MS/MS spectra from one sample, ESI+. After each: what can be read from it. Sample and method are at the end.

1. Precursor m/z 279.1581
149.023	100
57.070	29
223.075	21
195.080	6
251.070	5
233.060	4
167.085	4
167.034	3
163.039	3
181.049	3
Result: Likely formula C16H22O4 ([M+H]+, ion C16H23O4+). Likely class: Benzene and substituted derivatives. Estimated probability 0.93. It comes off at 19.1 min.
Ranked candidates for C16H22O4 [M+H]+: Dibutyl phthalate, CCCCOC(=O)c1ccccc1C(=O)OCCCC: 30% | Diisobutyl phthalate, CC(C)COC(=O)c1ccccc1C(=O)OCC(C)C: 17% | none of these: 53%
Assigned peaks: 195.080 C14H11O+ | 149.023 C8H5O3+ | 57.070 C4H9+

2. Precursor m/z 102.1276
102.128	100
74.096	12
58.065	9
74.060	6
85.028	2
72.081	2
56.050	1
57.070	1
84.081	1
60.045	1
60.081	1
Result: Tentatively Triethylamine, CCN(CC)CC (C6H15N, [M+H]+). Likely class: Organonitrogen compounds. Estimated probability 0.56. It comes off at 19.1 min.
Ranked candidates for C6H15N [M+H]+: Triethylamine, CCN(CC)CC: 56% | none of these: 44%
Assigned peaks: 102.128 C6H16N+ (precursor) | 74.096 C4H12N+ | 72.081 C4H10N+ | 60.081 C3H10N+ | 58.065 C3H8N+ | 57.070 C4H9+

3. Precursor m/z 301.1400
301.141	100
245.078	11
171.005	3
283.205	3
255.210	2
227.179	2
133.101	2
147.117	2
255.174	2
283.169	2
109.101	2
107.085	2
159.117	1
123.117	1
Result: Tentative composition C16H22NaO4+. Estimated probability 0.77. It comes off at 19.1 min.
Ranked candidates for C16H22O4 [M+Na]+: Dibutyl phthalate, CCCCOC(=O)c1ccccc1C(=O)OCCCC: 45% | Di-tert-butyl phthalate, CC(C)(C)OC(=O)c1ccccc1C(=O)OC(C)(C)C: 5% | Diisobutyl phthalate, CC(C)COC(=O)c1ccccc1C(=O)OCC(C)C: 5% | Butyl isobutyl phthalate, CCCCOC(=O)c1ccccc1C(=O)OCC(C)C: 3% | none of these: 42%
Assigned peaks: 301.141 C16H22NaO4+ (precursor) | 245.078 C12H14NaO4+ | 159.117 C12H15+ | 147.117 C11H15+ | 133.101 C10H13+ | 123.117 C9H15+ | 109.101 C8H13+ | 107.085 C8H11+

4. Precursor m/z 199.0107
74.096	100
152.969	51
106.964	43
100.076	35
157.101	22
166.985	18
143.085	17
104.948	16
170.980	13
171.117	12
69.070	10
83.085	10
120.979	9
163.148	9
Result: Probably not a sample metabolite as such: nickel adduct ion, NiC4H13O5+. Estimated probability 0.73. It comes off at 19.1 min.

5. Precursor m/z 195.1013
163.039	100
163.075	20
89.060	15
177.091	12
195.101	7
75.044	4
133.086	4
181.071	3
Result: Likely formula C11H14O3 ([M+H]+, ion C11H15O3+). Some main peaks are unassigned, so the spectrum may be mixed. It comes off at 19.1 min.

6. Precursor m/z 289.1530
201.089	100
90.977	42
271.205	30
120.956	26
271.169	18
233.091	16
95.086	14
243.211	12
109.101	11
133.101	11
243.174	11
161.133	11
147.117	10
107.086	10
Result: Losses from the precursor: C4H8 to 233.091. Fragments with one fitting formula: 161.133 C12H17+, 147.117 C11H15+, 133.101 C10H13+, 109.101 C8H13+, 107.086 C8H11+, 95.086 C7H11+. It comes off at 19.1 min.

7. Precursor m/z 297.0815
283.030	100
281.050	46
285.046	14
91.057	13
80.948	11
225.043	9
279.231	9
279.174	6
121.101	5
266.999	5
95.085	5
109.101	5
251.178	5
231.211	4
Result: Fragments with one fitting formula: 121.101 C9H13+, 95.085 C7H11+. It comes off at 19.1 min.

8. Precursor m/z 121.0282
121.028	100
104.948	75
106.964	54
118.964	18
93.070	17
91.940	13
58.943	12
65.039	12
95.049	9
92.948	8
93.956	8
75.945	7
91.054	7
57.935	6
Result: Tentative composition C7H5O2+. Some main peaks are unassigned, so the spectrum may be mixed. It comes off at 19.1 min.

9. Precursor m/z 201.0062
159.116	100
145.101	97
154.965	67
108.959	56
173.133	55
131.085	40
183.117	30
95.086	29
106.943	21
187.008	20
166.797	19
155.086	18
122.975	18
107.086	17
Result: Losses from the precursor: C2H6O to 154.965. It comes off at 19.2 min.

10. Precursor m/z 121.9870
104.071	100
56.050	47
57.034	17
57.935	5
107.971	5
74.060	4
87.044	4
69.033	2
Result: Reads as inorganic or metal-containing ion. This scan alone may not settle the call. Estimated probability 0.76. It comes off at 19.2 min.

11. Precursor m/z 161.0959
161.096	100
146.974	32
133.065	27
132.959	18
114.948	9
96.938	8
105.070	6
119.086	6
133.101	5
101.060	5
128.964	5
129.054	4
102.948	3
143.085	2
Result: The ion is C11H13O+. It comes off at 19.2 min.

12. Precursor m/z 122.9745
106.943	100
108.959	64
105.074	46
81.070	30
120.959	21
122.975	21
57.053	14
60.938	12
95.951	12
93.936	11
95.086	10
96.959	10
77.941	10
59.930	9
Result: Reads as inorganic or metal-containing ion. Estimated probability 0.80. It comes off at 19.2 min.

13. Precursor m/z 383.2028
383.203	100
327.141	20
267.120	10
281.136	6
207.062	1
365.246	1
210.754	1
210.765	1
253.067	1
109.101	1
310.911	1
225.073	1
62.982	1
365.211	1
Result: [M+Na]+ of C18H32O7, probably Tributyl citrate, CCCCOC(=O)CC(O)(CC(=O)OCCCC)C(=O)OCCCC. Likely class: Carboxylic acids and derivatives. Estimated probability 0.86. It comes off at 19.3 min.
Ranked candidates for C18H32O7 [M+Na]+: Tributyl citrate, CCCCOC(=O)CC(O)(CC(=O)OCCCC)C(=O)OCCCC: 86% | tris(2-methylpropyl) 2-hydroxypropane-1,2,3-tricarboxylate, CC(C)COC(=O)CC(O)(CC(=O)OCC(C)C)C(=O)OCC(C)C: 6% | none of these: 8%
Assigned peaks: 383.203 C18H32NaO7+ (precursor) | 327.141 C14H24NaO7+ | 267.120 C12H20NaO5+ | 253.067 C10H14NaO6+ | 207.062 C9H12NaO4+ | 109.101 C8H13+

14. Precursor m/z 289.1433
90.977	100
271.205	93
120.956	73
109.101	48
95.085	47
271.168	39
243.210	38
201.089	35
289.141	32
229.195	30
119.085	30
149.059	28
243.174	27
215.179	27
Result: Tentative composition C12H26NaO4S+. It comes off at 19.3 min.

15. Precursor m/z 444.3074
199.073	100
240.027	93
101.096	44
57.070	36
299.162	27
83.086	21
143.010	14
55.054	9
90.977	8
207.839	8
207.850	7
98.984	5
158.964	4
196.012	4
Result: Likely formula C20H43O7P ([M+NH4]+, ion C20H47NO7P+). This scan alone may not settle the call. Estimated probability 0.81. It comes off at 19.4 min.
Assigned peaks: 299.162 C12H28O6P+ | 199.073 C6H16O5P+ | 143.010 C2H8O5P+ | 101.096 C6H13O+ | 98.984 H4O4P+ | 83.086 C6H11+ | 57.070 C4H9+ | 55.054 C4H7+

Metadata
Mass spectrometer: Q Exactive HF
This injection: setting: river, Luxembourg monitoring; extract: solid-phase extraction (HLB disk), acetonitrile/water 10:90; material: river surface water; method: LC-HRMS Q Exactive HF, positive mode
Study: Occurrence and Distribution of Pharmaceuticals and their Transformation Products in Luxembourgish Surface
